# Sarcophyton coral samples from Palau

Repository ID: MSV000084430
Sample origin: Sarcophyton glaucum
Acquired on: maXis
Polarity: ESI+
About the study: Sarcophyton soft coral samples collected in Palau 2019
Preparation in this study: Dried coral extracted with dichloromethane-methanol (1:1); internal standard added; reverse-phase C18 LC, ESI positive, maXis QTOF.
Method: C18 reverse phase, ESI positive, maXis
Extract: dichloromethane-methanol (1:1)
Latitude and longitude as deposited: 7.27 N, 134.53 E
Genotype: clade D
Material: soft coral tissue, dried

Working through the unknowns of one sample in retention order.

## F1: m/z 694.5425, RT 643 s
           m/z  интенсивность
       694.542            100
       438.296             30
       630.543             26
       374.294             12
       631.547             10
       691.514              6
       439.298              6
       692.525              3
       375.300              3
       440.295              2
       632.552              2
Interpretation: Likely inorganic or metal-containing ion. This scan alone may not settle the call. Estimated probability 0.61.

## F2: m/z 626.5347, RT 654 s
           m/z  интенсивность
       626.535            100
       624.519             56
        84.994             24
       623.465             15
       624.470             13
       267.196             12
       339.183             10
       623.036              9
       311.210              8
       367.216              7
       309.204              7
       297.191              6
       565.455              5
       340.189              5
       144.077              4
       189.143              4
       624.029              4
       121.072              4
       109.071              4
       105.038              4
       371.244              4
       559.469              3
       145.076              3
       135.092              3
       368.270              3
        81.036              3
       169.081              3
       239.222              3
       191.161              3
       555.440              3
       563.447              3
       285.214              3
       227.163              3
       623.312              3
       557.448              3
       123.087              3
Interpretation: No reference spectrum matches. Formula: undetermined. Small ions: 135.092 C8H11N2+.

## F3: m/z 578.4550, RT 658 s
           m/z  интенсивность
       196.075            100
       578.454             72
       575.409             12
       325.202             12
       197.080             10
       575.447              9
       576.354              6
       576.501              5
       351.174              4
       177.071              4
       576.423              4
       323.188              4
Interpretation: Tentative composition C31H65NO6P+.

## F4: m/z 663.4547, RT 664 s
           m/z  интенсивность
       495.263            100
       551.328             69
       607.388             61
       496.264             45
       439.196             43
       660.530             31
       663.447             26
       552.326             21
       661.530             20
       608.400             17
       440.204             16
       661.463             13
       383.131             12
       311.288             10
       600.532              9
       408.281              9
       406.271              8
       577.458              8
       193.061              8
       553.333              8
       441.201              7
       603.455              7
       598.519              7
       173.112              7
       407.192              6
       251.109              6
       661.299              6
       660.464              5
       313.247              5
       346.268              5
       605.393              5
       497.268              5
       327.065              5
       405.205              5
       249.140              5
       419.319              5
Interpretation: Ion formula C42H64O4P+; adduct and structure open. This scan alone may not settle the call.

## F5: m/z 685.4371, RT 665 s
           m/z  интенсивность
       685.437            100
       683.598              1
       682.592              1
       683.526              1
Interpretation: Ion formula C42H63NaO4P+; adduct and structure open. Another ion of the same compound would help confirm this.

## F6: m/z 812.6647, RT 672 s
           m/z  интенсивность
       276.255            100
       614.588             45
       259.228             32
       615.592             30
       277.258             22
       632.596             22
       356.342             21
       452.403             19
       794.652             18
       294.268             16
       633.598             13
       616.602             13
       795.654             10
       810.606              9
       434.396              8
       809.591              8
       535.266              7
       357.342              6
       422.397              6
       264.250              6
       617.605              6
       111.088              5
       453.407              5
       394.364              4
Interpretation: Tentative composition C47H90NO9+.

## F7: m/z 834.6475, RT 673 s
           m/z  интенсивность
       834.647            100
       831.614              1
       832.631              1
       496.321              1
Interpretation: Tentative composition C47H89NNaO9+. Another ion of the same compound would help confirm this.

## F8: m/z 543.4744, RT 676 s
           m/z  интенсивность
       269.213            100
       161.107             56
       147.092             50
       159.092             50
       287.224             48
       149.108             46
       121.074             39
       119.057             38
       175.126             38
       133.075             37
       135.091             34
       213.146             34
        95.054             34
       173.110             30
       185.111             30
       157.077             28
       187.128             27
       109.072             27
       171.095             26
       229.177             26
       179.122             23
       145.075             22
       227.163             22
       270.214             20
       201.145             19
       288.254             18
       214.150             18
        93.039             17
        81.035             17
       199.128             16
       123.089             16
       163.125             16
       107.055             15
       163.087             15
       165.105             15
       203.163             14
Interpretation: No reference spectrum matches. Formula: undetermined. Small ions: 161.107 C10H13N2+, 135.091 C8H11N2+.

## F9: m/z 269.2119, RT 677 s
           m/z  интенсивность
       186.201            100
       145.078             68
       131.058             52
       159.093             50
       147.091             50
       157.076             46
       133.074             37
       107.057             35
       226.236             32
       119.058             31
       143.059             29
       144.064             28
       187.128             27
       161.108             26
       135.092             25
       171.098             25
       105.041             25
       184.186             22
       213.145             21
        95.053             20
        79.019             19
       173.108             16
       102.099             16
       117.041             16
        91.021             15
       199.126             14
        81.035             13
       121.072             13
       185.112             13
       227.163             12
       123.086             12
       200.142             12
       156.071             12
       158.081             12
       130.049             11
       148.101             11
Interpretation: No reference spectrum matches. Formula: undetermined.

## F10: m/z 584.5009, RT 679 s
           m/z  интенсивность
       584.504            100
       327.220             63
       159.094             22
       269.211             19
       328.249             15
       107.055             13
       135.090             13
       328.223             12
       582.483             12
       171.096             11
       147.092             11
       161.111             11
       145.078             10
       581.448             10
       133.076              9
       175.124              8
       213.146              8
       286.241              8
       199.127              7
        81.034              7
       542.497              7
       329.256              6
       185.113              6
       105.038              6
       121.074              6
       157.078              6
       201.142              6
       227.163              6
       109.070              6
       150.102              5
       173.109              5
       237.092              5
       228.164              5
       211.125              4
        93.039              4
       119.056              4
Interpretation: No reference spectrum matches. Formula: undetermined. Small ions: 81.034 C5H5O+.

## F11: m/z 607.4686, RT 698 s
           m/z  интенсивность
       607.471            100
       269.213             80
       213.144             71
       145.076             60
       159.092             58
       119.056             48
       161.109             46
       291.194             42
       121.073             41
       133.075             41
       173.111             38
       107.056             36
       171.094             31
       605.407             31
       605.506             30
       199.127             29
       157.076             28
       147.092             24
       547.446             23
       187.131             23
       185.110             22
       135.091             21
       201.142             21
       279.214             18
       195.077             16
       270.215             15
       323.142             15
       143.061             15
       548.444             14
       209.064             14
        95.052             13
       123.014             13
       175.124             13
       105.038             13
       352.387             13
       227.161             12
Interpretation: Tentative composition C38H64NaO4+. This scan alone may not settle the call. Much of the strong signal is not assigned to this ion.

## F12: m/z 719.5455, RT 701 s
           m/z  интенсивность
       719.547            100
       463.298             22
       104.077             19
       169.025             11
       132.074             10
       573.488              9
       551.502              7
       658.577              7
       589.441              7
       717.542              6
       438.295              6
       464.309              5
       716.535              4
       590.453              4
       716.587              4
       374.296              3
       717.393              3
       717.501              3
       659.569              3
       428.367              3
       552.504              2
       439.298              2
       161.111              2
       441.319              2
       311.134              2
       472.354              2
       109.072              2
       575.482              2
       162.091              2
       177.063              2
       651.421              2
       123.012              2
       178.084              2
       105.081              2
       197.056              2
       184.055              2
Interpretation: Tentative composition C41H76NaO8+.

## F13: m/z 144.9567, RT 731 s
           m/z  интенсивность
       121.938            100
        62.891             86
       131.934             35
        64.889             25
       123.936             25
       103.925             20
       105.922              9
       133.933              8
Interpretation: Likely inorganic or metal-containing ion. Estimated probability 0.80.

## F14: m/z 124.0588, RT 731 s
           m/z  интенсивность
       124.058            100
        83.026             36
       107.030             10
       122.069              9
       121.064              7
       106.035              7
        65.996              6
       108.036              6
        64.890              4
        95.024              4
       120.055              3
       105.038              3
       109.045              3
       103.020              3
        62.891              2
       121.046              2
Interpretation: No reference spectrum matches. Formula: undetermined.

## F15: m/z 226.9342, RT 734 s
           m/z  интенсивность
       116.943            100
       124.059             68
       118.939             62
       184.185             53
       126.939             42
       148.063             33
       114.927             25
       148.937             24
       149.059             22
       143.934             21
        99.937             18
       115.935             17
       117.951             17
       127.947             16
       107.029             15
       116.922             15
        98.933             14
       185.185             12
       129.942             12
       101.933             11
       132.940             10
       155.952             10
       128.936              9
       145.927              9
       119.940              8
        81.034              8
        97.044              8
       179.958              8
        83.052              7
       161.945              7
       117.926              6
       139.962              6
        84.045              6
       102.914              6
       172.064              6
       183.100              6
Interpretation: Likely inorganic or metal-containing ion. Estimated probability 0.80.

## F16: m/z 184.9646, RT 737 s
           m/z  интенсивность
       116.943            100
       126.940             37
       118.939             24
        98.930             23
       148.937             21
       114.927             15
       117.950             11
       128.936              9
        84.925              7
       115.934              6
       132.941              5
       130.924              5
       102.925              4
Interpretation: Likely inorganic or metal-containing ion. Estimated probability 0.80.
